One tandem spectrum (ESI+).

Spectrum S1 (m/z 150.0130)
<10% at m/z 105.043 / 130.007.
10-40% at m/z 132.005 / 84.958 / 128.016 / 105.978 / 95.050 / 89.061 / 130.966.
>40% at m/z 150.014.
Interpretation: Precursor loses HF to 130.007. No confident formula. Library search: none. Retention time: 358 s.

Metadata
Instrument: maXis 4G
Study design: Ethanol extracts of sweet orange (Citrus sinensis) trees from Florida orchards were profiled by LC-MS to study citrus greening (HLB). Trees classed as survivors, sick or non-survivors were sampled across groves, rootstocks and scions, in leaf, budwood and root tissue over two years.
Sample: run type: blank
Study: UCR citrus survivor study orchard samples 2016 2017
